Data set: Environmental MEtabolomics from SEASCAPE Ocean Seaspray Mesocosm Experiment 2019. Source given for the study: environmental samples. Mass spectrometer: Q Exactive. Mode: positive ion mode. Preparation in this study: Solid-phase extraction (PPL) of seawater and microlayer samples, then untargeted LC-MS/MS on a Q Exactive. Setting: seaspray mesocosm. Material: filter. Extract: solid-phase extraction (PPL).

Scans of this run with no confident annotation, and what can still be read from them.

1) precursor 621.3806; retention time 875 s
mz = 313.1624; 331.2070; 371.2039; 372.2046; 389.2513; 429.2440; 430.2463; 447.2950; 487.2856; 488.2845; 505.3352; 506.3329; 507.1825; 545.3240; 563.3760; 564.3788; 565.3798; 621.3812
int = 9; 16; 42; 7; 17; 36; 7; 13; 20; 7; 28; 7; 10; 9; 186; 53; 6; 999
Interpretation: Best ion formula, uncertain: C29H58NaO12+. Confidence 0.69.
Fragment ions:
- 313.1624 C14H26NaO6+
- 331.2070 C15H32NaO6+
- 371.2039 C17H32NaO7+
- 429.2440 C20H38NaO8+
- 447.2950 C23H43O8+
- 487.2856 C23H44NaO9+
- 621.3812 precursor
Structure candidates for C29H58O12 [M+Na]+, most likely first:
- CC(O)COC(C)COC(C)COC(C)COC(C)COC(C)COC(C)COC(C)COC(C)COCC(=O)O (in silico): 0.09
- CC(CO)OCC(C)OCC(C)OCC(C)OCC(C)OCC(C)OCC(C)OCC(C)OCC(C)OCC(=O)O (in silico): 0.05
- other: 0.86

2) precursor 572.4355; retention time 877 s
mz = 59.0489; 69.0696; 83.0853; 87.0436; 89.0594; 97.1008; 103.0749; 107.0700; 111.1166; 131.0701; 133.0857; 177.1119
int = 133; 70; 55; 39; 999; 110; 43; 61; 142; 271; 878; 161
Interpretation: Likely formula C28H58O10 ([M+NH4]+, ion C28H62NO10+). Class: Organooxygen compounds. Confidence 0.98.
Fragment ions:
- 59.0489 C3H7O+
- 69.0696 C5H9+
- 83.0853 C6H11+
- 89.0594 C4H9O2+
- 97.1008 C7H13+
- 103.0749 C5H11O2+
- 107.0700 C4H11O3+
- 111.1166 C8H15+
- 131.0701 C6H11O3+
- 133.0857 C6H13O3+
- 177.1119 C8H17O4+
Structure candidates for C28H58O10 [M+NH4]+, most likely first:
- CCCCCCCCCCC(O)COCCOCCOCCOCCOCCOCCOCCOCCO: 0.19
- OCCCCCCCCCCCCOCCOCCOCCOCCOCCOCCOCCOCCO (in silico): 0.11
- other: 0.70

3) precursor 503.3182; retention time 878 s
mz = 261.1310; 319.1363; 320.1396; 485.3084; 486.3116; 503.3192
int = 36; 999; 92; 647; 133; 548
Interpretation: Likely formula C24H48O9 ([M+Na]+, ion C24H48NaO9+). Confidence 0.83.
Fragment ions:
- 319.1363 C12H24NaO8+
- 485.3084 C24H46NaO8+ (loss of H2O)
- 503.3192 precursor

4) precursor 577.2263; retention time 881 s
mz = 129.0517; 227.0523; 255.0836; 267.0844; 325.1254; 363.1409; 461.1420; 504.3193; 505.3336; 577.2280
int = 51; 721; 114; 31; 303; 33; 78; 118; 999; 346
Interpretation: Likely formula C27H38O12 ([M+Na]+, ion C27H38NaO12+). A better scan would help confirm this. Confidence 0.82.
Fragment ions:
- 129.0517 C4H10NaO3+
- 227.0523 C8H12NaO6+
- 255.0836 C10H16NaO6+
- 325.1254 C14H22NaO7+
- 461.1420 C21H26NaO10+
- 577.2280 precursor

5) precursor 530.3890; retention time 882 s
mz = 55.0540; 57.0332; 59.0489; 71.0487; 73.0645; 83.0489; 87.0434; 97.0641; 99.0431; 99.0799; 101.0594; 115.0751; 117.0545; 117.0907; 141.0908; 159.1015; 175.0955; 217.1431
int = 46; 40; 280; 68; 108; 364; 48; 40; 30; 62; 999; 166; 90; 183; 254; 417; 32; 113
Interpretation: Likely formula C25H52O10 ([M+NH4]+, ion C25H56NO10+). Confidence 0.83.
Fragment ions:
- 55.0540 C4H7+
- 59.0489 C3H7O+
- 71.0487 C4H7O+
- 73.0645 C4H9O+
- 83.0489 C5H7O+
- 87.0434 C4H7O2+
- 99.0799 C6H11O+
- 101.0594 C5H9O2+
- 115.0751 C6H11O2+
- 117.0545 C5H9O3+
- 117.0907 C6H13O2+
- 141.0908 C8H13O2+
- 159.1015 C8H15O3+
- 217.1431 C11H21O4+

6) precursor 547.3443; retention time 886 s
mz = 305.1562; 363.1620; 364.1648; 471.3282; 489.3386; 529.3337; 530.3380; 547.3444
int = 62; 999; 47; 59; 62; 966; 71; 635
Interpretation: Likely formula C26H52O10 ([M+Na]+, ion C26H52NaO10+). This ion alone may not settle the call. Confidence 0.90.
Fragment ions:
- 305.1562 C12H26NaO7+
- 363.1620 C14H28NaO9+
- 471.3282 C24H48NaO7+ (loss of C2H4O3)
- 489.3386 C24H50NaO8+ (loss of C2H2O2)
- 529.3337 C26H50NaO9+ (loss of H2O)
- 547.3444 precursor

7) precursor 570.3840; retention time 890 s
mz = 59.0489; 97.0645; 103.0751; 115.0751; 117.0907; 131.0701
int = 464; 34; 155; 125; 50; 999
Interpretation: Best ion formula, uncertain: C27H56NO11+. Confidence 0.76.
Fragment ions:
- 59.0489 C3H7O+
- 103.0751 C5H11O2+
- 115.0751 C6H11O2+
- 117.0907 C6H13O2+
- 131.0701 C6H11O3+

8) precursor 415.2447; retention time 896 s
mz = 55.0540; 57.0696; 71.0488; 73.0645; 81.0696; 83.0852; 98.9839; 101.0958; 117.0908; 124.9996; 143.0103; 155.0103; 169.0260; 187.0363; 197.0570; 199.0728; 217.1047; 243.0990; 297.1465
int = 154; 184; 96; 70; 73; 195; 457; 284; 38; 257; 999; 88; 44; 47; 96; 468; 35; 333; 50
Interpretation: Likely formula C18H39O8P ([M+H]+, ion C18H40O8P+). Class: Organic phosphoric acids and derivatives. Confidence 0.99.
Fragment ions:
- 55.0540 C4H7+
- 57.0696 C4H9+
- 71.0488 C4H7O+
- 73.0645 C4H9O+
- 81.0696 C6H9+
- 83.0852 C6H11+
- 98.9839 H4O4P+
- 101.0958 C6H13O+
- 124.9996 C2H6O4P+
- 143.0103 C2H8O5P+
- 155.0103 C3H8O5P+
- 169.0260 C4H10O5P+
- 187.0363 C4H12O6P+
- 197.0570 C6H14O5P+
- 199.0728 C6H16O5P+
- 243.0990 C8H20O6P+
- 297.1465 C12H26O6P+
Structure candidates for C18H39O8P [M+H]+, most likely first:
- bis(2-butoxyethyl) 2-(3-hydroxybutoxy)ethyl phosphate, CCCCOCCOP(=O)(OCCOCCCC)OCCOCCC(C)O: 0.30
- bis(2-butoxyethyl) 2-(2-hydroxybutoxy)ethyl phosphate, CCCCOCCOP(=O)(OCCOCCCC)OCCOCC(O)CC (in silico): 0.06
- bis(2-butoxyethyl) 2-(4-hydroxybutoxy)ethyl phosphate, CCCCOCCOP(=O)(OCCOCCCC)OCCOCCCCO: 0.05
- bis(2-butoxyethyl) 2-(1-hydroxybutoxy)ethyl phosphate, CCCCOCCOP(=O)(OCCOCCCC)OCCOC(O)CCC: 0.05
- other: 0.54

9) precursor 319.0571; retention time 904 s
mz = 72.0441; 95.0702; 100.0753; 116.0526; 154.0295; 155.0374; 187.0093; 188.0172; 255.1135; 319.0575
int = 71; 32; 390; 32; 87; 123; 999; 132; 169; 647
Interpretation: Likely formula C10H20N2O2S3 ([M+Na]+, ion C10H20N2NaO2S3+). Confidence 0.80.
Fragment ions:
- 72.0441 C3H6NO+
- 100.0753 C5H10NO+
- 154.0295 C5H9NNaOS+
- 188.0172 C5H11NNaOS2+
- 255.1135 C10H20N2NaO2S+ (loss of S2)
- 319.0575 precursor
Structure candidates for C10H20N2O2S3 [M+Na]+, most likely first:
- CCN(CC)C(=O)SSSC(=O)N(CC)CC (in silico): 0.20
- other: 0.80

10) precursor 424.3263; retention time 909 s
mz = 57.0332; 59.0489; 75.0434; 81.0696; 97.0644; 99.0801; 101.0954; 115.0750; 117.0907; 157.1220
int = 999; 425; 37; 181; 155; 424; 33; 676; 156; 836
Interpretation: Tentatively C=CCOCC(C)OCC(C)OCC(C)OCC(C)OCC(C)OCC(C)O (C21H42O7, [M+NH4]+). Class: Organooxygen compounds. Confidence 0.62.
Fragment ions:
- 57.0332 C3H5O+
- 59.0489 C3H7O+
- 81.0696 C6H9+
- 97.0644 C6H9O+
- 99.0801 C6H11O+
- 115.0750 C6H11O2+
- 117.0907 C6H13O2+
- 157.1220 C9H17O2+
Structure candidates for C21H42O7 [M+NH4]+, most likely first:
- C=CCOCC(C)OCC(C)OCC(C)OCC(C)OCC(C)OCC(C)O: 0.62
- C=CCOC(C)COC(C)COC(C)COC(C)COC(C)COC(C)CO (in silico): 0.03
- other: 0.35

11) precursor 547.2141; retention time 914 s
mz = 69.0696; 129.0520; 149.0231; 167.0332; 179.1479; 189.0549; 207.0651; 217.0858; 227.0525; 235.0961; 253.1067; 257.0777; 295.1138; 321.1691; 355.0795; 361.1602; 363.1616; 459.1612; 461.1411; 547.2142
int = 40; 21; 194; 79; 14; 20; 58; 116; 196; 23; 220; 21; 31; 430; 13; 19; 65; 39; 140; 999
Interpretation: Likely formula C26H36O11 ([M+Na]+, ion C26H36NaO11+). Confidence 0.81.
Fragment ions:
- 69.0696 C5H9+
- 129.0520 C4H10NaO3+
- 149.0231 C8H5O3+
- 167.0332 C8H7O4+
- 189.0549 C11H9O3+
- 207.0651 C11H11O4+
- 217.0858 C13H13O3+
- 227.0525 C8H12NaO6+
- 235.0961 C13H15O4+
- 253.1067 C13H17O5+
- 257.0777 C13H14NaO4+
- 295.1138 C13H20NaO6+
- 321.1691 C18H25O5+
- 361.1602 C18H26NaO6+
- 363.1616 C14H28NaO9+
- 459.1612 C22H28NaO9+ (loss of C4H8O2)
- 461.1411 C21H26NaO10+ (loss of C5H10O)
- 547.2142 precursor

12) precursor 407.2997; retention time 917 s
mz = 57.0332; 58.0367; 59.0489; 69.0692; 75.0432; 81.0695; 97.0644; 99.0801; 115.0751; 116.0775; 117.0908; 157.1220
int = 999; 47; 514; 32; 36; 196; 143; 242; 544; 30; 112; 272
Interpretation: Tentatively C=CCOCC(C)OCC(C)OCC(C)OCC(C)OCC(C)OCC(C)O (C21H42O7, [M+H]+). Class: Organooxygen compounds. Confidence 0.55.
Fragment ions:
- 57.0332 C3H5O+
- 59.0489 C3H7O+
- 81.0695 C6H9+
- 97.0644 C6H9O+
- 99.0801 C6H11O+
- 115.0751 C6H11O2+
- 117.0908 C6H13O2+
- 157.1220 C9H17O2+
Structure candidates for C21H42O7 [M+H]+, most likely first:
- C=CCOCC(C)OCC(C)OCC(C)OCC(C)OCC(C)OCC(C)O: 0.55
- other: 0.45

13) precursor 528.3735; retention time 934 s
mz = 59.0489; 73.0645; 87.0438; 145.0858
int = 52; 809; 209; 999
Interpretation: Likely formula C25H50O10 ([M+NH4]+, ion C25H54NO10+). Confidence 0.84.
Fragment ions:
- 59.0489 C3H7O+
- 73.0645 C4H9O+
- 87.0438 C4H7O2+
- 145.0858 C7H13O3+

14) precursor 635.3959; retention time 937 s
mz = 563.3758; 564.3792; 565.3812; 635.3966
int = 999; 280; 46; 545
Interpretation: Likely formula C30H60O12 ([M+Na]+, ion C30H60NaO12+). A better scan would help confirm this. Confidence 0.74.

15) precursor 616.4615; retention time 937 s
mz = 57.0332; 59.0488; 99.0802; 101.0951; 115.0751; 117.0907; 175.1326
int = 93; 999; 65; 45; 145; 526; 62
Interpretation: [M+NH4]+ of C30H62O11, probably PPG (10), CC(O)COC(C)COC(C)COC(C)COC(C)COC(C)COC(C)COC(C)COC(C)COC(C)CO. Class: Organooxygen compounds. Confidence 0.80.
Fragment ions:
- 57.0332 C3H5O+
- 59.0488 C3H7O+
- 99.0802 C6H11O+
- 101.0951 C6H13O+
- 115.0751 C6H11O2+
- 117.0907 C6H13O2+
- 175.1326 C9H19O3+
Structure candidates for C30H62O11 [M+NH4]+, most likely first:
- PPG (10), CC(O)COC(C)COC(C)COC(C)COC(C)COC(C)COC(C)COC(C)COC(C)COC(C)CO: 0.80
- CC(O)COC(C)COC(C)COC(C)COC(C)COCC(C)OCC(C)OCC(C)OCC(C)OCC(C)O: 0.06
- other: 0.14

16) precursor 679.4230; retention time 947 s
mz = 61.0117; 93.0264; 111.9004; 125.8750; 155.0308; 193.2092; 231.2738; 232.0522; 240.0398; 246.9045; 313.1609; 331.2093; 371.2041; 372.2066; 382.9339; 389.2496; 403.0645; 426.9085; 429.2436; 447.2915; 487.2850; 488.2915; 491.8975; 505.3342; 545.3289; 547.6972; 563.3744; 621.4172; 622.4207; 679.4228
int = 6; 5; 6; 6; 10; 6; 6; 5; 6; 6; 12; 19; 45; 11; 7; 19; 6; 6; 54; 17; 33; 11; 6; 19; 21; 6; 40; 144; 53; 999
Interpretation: Best ion formula, uncertain: C32H64NaO13+. Confidence 0.69.
Fragment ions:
- 155.0308 C5H8NaO4+
- 313.1609 C14H26NaO6+
- 331.2093 C15H32NaO6+
- 389.2496 C18H38NaO7+
- 429.2436 C20H38NaO8+
- 447.2915 C21H44NaO8+
- 487.2850 C23H44NaO9+
- 545.3289 C26H50NaO10+
- 563.3744 C27H56NaO10+
- 679.4228 precursor
Structure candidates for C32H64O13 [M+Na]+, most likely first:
- CC(O)COC(C)COC(C)COC(C)COC(C)COC(C)COC(C)COC(C)COC(C)COC(C)COCC(=O)O (in silico): 0.14
- other: 0.86
